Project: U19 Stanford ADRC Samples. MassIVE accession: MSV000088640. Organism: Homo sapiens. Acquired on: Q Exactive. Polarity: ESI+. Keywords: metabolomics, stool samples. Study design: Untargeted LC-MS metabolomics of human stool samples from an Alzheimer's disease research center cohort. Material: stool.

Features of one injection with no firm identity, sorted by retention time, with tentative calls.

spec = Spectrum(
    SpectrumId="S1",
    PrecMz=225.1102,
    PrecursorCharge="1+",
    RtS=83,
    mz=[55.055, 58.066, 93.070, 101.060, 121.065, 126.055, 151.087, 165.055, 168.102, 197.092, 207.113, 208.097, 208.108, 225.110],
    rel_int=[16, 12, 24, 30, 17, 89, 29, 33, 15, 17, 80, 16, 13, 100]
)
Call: Likely formula C10H18O4 ([M+Na]+, ion C10H18NaO4+).

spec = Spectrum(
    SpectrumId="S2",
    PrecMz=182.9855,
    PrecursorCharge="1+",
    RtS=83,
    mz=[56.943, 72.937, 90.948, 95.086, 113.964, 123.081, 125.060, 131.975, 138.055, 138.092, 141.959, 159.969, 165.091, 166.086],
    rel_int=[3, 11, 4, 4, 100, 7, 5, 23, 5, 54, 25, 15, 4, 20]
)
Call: Reads as inorganic or metal-containing ion.

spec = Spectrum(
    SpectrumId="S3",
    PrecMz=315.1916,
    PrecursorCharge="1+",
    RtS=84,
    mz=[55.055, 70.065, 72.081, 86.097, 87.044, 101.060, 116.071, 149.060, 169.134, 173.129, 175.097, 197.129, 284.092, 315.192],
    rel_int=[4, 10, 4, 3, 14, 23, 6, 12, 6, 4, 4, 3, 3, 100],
    label=["C4H7+", "C4H8N+", "C4H10N+", "C5H12N+", "C4H7O2+", "C5H9O2+", "C5H10NO2+", "C9H9O2+", "C9H17N2O+", "C8H17N2O2+", "C8H15O4+", "C10H17N2O2+", "", "C15H27N2O5+ (precursor)"]
)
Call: Ion formula probably C15H27N2O5+.

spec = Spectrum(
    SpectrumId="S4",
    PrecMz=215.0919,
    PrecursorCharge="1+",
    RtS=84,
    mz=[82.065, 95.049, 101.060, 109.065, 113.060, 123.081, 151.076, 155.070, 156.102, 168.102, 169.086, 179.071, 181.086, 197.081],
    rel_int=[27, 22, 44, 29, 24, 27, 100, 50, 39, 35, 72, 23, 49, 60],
    label=["", "C6H7O+", "C5H9O2+", "C7H9O+", "C6H9O2+", "C8H11O+ (loss of C2H4O4)", "C9H11O2+ (loss of CH2O2 + H2O)", "C8H11O3+ (loss of C2H4O2)", "", "", "C9H13O3+ (loss of CH2O2)", "C10H11O3+ (loss of 2 H2O)", "", "C10H13O4+ (loss of H2O)"]
)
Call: Likely formula C10H14O5 ([M+H]+, ion C10H15O5+).

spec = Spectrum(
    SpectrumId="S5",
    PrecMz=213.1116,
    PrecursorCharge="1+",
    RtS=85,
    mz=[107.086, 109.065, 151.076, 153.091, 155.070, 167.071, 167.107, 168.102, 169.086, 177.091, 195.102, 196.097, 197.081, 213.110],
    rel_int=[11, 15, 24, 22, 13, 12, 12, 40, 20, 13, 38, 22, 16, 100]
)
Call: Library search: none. Formula: undetermined. Mass differences fit H2O to 195.102, 2 H2O to 177.091, CH2O2 to 167.107, C2H4O2 to 153.091. Low-mass fragments fit 109.065 C7H9O+, 107.086 C8H11+.

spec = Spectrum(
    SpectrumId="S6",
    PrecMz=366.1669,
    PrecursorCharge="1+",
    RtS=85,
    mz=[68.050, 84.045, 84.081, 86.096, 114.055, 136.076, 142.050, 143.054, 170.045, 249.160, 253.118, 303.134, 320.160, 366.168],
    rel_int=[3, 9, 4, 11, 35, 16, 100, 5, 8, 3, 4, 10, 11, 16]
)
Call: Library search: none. Ranked ion formulas (unconfirmed): C17H24N3O6+ (85% of fragment height). If right, neutral C17H23N3O6, [M+H]+. If C17H24N3O6+: peaks explained: 320.160 C16H22N3O4+, 303.134 C16H19N2O4+, 253.118 C12H17N2O4+, 170.045 C7H8NO4+, 142.050 C6H8NO3+, 136.076 C8H10NO+, 114.055 C5H8NO2+, 86.096 C5H12N+, 84.081 C5H10N+, 84.045 C4H6NO+.

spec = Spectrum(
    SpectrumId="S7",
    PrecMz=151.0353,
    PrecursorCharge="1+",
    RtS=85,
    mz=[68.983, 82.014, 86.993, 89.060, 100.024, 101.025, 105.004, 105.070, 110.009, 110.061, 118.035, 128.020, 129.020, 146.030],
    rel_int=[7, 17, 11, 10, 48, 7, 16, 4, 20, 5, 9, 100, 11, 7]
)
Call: Reads as magnesium adduct ion (MgC5H7N2O2+).

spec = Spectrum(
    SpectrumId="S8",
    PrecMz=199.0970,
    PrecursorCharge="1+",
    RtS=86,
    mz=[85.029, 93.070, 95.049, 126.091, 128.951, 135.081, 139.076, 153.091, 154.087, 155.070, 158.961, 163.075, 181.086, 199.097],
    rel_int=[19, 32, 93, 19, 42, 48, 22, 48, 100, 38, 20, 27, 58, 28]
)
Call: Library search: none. Formula: undetermined. Mass differences fit H2O to 181.086, 2 H2O to 163.075, CH2O2 to 153.091, CH2O2 + H2O to 135.081. Low-mass fragments fit 155.070 C8H11O3+, 154.087 C8H12NO2+, 135.081 C9H11O+, 126.091 C7H12NO+, 95.049 C6H7O+, 93.070 C7H9+, 85.029 C4H5O2+.

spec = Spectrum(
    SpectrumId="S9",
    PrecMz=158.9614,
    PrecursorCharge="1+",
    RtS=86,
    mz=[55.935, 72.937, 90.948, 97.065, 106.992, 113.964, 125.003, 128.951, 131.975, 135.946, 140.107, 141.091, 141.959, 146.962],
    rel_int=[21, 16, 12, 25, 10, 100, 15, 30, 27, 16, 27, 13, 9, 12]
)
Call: Reads as inorganic or metal-containing ion.

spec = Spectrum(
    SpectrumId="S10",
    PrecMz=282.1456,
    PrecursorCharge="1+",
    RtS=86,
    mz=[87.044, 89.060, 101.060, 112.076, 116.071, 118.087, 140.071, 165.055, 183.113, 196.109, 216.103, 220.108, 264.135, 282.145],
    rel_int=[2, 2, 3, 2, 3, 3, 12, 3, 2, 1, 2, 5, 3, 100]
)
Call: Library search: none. Ranked ion formulas (unconfirmed): C13H20N3O4+ (96% of fragment height). If right, neutral C13H19N3O4, [M+H]+. If C13H20N3O4+: fragments: 264.135 C13H18N3O3+, 220.108 C11H14N3O2+, 196.109 C9H14N3O2+, 183.113 C9H15N2O2+, 165.055 C9H9O3+, 140.071 C7H10NO2+, 118.087 C5H12NO2+, 116.071 C5H10NO2+, 112.076 C6H10NO+, 101.060 C5H9O2+, 89.060 C4H9O2+, 87.044 C4H7O2+. Mass differences fit H2O to 264.135.

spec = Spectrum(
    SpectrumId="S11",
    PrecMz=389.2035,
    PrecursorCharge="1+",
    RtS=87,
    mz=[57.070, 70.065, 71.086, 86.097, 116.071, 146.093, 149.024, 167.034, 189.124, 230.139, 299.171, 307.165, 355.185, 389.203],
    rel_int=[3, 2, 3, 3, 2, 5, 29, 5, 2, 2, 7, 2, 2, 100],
    label=["C4H9+", "C4H8N+", "C5H11+", "C5H12N+", "C5H10NO2+", "C5H12N3O2+", "C8H5O3+", "C8H7O4+", "C8H17N2O3+", "C11H20NO4+", "C13H23N4O4+ (loss of C3H6O3)", "", "", "C16H29N4O7+ (precursor)"]
)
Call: Likely formula C16H28N4O7 ([M+H]+, ion C16H29N4O7+). A better scan would help confirm this.

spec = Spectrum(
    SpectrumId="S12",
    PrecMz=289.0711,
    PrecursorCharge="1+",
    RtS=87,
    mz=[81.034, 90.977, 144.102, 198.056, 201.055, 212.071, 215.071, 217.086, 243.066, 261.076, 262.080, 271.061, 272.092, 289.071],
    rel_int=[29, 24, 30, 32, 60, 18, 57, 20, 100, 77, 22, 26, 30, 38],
    label=["C5H5O+", "", "", "", "C12H9O3+ (loss of C3H4O3)", "", "C13H11O3+ (loss of C2H2O3)", "C13H13O3+ (loss of C2O3)", "C14H11O4+ (loss of CH2O2)", "C14H13O5+ (loss of CO)", "", "C15H11O5+ (loss of H2O)", "", "C15H13O6+ (precursor)"]
)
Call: Likely formula C15H12O6 ([M+H]+, ion C15H13O6+).

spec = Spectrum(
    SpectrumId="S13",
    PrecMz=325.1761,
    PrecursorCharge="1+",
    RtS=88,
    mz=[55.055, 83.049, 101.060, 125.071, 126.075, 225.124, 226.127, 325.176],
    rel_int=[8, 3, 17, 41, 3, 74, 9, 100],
    label=["C4H7+", "C5H7O+", "C5H9O2+", "C6H9N2O+", "", "C11H17N2O3+", "", "C16H25N2O5+ (precursor)"]
)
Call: Ion formula probably C16H25N2O5+. A better scan would help confirm this.

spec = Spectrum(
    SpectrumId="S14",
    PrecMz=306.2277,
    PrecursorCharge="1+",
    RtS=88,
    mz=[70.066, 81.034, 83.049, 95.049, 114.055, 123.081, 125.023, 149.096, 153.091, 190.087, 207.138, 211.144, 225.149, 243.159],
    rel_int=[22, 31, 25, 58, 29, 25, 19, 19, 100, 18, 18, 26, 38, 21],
    label=["", "C5H5O+", "C5H7O+", "C6H7O+", "", "C8H11O+", "C6H5O3+", "C10H13O+", "C9H13O2+", "", "C13H19O2+ (loss of C2H13NO3)", "", "C13H21O3+ (loss of C2H11NO2)", "C13H23O4+ (loss of C2H9NO)"]
)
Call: Ion formula probably C15H32NO5+. The call may need more than this one scan.

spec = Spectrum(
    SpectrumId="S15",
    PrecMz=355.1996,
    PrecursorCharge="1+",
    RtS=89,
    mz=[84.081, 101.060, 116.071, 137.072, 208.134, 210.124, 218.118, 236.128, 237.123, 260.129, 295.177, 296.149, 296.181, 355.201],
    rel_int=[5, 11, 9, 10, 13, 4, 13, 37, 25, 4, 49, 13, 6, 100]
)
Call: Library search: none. Formula: undetermined. Low-mass fragments fit 137.072 C7H9N2O+, 116.071 C5H10NO2+, 101.060 C5H9O2+, 84.081 C5H10N+.

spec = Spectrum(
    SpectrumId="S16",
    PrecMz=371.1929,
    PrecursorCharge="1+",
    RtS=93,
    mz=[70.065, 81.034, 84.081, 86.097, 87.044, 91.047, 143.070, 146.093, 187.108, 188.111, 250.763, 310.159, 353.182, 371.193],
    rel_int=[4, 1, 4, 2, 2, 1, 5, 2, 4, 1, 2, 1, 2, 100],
    label=["C4H8N+", "C5H5O+", "C5H10N+", "C5H12N+", "C4H7O2+", "", "C7H11O3+", "C5H12N3O2+", "C8H15N2O3+", "", "", "", "C16H25N4O5+ (loss of H2O)", "C16H27N4O6+ (precursor)"]
)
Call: Likely formula C16H26N4O6 ([M+H]+, ion C16H27N4O6+). Likely class: Carboxylic acids and derivatives. A better scan would help confirm this.

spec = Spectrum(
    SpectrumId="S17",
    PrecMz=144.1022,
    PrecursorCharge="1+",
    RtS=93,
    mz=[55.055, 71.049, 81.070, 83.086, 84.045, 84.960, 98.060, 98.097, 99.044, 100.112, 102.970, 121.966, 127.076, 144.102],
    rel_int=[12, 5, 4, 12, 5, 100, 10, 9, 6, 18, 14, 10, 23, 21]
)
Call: Ion formula probably C7H14NO2+.

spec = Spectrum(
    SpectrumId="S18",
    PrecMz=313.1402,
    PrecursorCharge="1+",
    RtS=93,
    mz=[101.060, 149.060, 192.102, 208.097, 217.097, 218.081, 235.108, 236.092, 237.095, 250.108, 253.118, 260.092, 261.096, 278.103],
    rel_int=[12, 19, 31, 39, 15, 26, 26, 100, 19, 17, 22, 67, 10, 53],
    label=["C5H9O2+", "C9H9O2+", "C11H14NO2+", "C11H14NO3+", "C12H13N2O2+ (loss of C2H8O4)", "C12H12NO3+ (loss of C2H9NO3)", "C12H15N2O3+ (loss of C2H6O3)", "C12H14NO4+ (loss of C2H7NO2)", "", "C13H16NO4+ (loss of CH5NO2)", "C12H17N2O4+ (loss of C2H4O2)", "C14H14NO4+ (loss of 2 H2O + NH3)", "", "C14H16NO5+ (loss of H2O + NH3)"]
)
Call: Likely formula C14H20N2O6 ([M+H]+, ion C14H21N2O6+).

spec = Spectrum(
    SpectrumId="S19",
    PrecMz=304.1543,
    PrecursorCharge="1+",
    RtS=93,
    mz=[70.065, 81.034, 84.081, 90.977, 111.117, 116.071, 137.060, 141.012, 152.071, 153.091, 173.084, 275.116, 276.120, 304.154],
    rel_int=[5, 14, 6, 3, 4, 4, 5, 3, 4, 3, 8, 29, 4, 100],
    label=["C4H8N+", "C5H5O+", "C5H10N+", "", "C8H15+", "C5H10NO2+", "C8H9O2+", "", "C8H10NO2+", "C9H13O2+", "C11H11NO+•", "C15H17NO4+•", "", "C17H22NO4+ (precursor)"]
)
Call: Likely formula C17H21NO4 ([M+H]+, ion C17H22NO4+).

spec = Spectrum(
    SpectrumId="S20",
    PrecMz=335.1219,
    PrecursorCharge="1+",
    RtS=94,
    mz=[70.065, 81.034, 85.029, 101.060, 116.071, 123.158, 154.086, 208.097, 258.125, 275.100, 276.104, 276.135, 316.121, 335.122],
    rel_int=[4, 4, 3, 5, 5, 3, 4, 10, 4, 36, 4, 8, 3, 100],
    label=["C4H8N+", "C5H5O+", "C4H5O2+", "C5H9O2+", "C5H10NO2+", "", "C8H12NO2+", "C11H14NO3+", "", "C12H16N2NaO4+ (loss of C2H4O2)", "", "", "", "C14H20N2NaO6+ (precursor)"]
)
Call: Likely formula C14H20N2O6 ([M+Na]+, ion C14H20N2NaO6+). This ion alone may not settle the call.

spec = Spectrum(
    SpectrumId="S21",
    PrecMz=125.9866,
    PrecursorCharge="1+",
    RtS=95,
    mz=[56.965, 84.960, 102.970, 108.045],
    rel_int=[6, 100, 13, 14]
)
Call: Reads as calcium adduct ion (CaC3H4NO2+).

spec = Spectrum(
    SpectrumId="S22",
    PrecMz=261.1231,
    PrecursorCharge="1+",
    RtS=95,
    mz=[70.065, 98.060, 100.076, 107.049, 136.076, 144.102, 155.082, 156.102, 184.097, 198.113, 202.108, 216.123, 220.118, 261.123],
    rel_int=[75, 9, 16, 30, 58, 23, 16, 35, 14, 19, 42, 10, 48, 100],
    label=["C4H8N+", "C5H8NO+", "C5H10NO+", "C7H7O+", "C8H10NO+", "", "C7H11N2O2+", "C8H14NO2+", "C9H14NO3+ (loss of C5H3N)", "", "", "", "", "C14H17N2O3+ (precursor)"]
)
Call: [M+H]+ of C14H16N2O3; a weak lead is cyclo(tyrosyl-prolyl), O=C1NC(Cc2ccc(O)cc2)C(=O)N2CCCC12 or something close to it.
Chance of each structure for C14H16N2O3 [M+H]+: 65% cyclo(tyrosyl-prolyl), O=C1NC(Cc2ccc(O)cc2)C(=O)N2CCCC12; 4% O=C1NC2CCCN(C2=O)C1Cc1ccc(O)cc1; 31% none of these

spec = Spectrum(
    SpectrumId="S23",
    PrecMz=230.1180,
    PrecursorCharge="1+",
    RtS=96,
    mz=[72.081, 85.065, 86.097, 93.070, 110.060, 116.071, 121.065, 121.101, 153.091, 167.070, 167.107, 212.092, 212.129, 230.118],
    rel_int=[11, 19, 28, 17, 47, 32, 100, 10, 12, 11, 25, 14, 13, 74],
    label=["C4H10N+", "C5H9O+", "", "C7H9+", "C6H8NO+", "C5H10NO2+", "C8H9O+", "C9H13+", "C9H13O2+ (loss of C5H3N)", "", "", "", "", "C14H16NO2+ (precursor)"]
)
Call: Likely formula C14H15NO2 ([M+H]+, ion C14H16NO2+).
Chance of each structure for C14H15NO2 [M+H]+: 12% Oc1ccc(CCNc2ccc(O)cc2)cc1 (in silico); 88% none of these

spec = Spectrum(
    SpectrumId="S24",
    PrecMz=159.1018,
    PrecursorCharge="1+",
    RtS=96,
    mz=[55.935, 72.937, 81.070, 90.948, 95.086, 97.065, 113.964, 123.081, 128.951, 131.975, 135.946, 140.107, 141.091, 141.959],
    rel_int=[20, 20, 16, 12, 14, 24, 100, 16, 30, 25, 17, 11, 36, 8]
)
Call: Likely formula C8H14O3 ([M+H]+, ion C8H15O3+). Much of the strong signal is not assigned to this ion.

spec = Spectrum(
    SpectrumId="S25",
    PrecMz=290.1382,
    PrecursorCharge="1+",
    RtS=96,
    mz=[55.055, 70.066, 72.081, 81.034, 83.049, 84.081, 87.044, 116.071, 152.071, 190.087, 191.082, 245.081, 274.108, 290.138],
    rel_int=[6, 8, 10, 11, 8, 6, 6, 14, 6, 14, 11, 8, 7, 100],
    label=["C4H7+", "C4H8N+", "C4H10N+", "C5H5O+", "C5H7O+", "C5H10N+", "C4H7O2+", "C5H10NO2+", "C8H10NO2+", "C11H12NO2+", "", "C14H13O4+ (loss of C2H7N)", "C15H16NO4+ (loss of CH4)", "C16H20NO4+ (precursor)"]
)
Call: Ion formula probably C16H20NO4+. A better scan would help confirm this.

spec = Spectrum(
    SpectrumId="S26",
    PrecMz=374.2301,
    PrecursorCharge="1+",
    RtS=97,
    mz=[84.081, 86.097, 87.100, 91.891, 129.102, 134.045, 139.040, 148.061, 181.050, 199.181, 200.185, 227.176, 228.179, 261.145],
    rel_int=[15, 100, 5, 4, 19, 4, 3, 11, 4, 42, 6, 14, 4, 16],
    label=["C5H10N+", "C5H12N+", "", "", "C6H13N2O+", "", "", "C5H10NO4+", "", "C11H23N2O+", "", "C12H23N2O2+", "", "C11H21N2O5+"]
)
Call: [M+H]+ of C17H31N3O6; a weak lead is Ile-Ile-Glu, CCC(C)C(N)C(=O)NC(C(=O)NC(CCC(=O)O)C(=O)O)C(C)CC or something close to it.
Chance of each structure for C17H31N3O6 [M+H]+: 16% Ile-Ile-Glu, CCC(C)C(N)C(=O)NC(C(=O)NC(CCC(=O)O)C(=O)O)C(C)CC; 10% Leu-Leu-Glu, CC(C)CC(N)C(=O)NC(CC(C)C)C(=O)NC(CCC(=O)O)C(=O)O; 7% Ile-Leu-Glu, CCC(C)C(N)C(=O)NC(CC(C)C)C(=O)NC(CCC(=O)O)C(=O)O; 5% Leu-Ile-Glu, CCC(C)C(NC(=O)C(N)CC(C)C)C(=O)NC(CCC(=O)O)C(=O)O; 62% none of these

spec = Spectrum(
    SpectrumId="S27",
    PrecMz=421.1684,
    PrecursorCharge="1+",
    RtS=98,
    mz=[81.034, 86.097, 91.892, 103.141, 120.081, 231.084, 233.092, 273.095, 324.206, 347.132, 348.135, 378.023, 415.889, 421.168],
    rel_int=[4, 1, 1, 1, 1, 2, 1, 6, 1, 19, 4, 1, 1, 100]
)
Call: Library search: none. Formula: undetermined. Low-mass fragments fit 120.081 C8H10N+, 81.034 C5H5O+.

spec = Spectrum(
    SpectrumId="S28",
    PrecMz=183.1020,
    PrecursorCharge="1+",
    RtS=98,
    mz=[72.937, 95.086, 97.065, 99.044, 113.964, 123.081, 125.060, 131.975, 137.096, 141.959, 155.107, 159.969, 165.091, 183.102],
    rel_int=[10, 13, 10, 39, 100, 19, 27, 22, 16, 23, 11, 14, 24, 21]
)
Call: Likely formula C10H14O3 ([M+H]+, ion C10H15O3+).

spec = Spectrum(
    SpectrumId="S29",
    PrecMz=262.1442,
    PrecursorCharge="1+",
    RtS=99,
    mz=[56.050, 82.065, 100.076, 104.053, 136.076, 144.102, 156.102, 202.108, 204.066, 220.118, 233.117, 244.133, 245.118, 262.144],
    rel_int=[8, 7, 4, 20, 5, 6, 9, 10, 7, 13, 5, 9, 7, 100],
    label=["C3H6N+", "C5H8N+", "C5H10NO+", "", "C8H10NO+", "C7H14NO2+", "C8H14NO2+", "", "C11H10NO3+ (loss of C4H10)", "", "C14H17O3+ (loss of CH3N)", "C15H18NO2+ (loss of H2O)", "C15H17O3+ (loss of NH3)", "C15H20NO3+ (precursor)"]
)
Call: Likely formula C15H19NO3 ([M+H]+, ion C15H20NO3+).
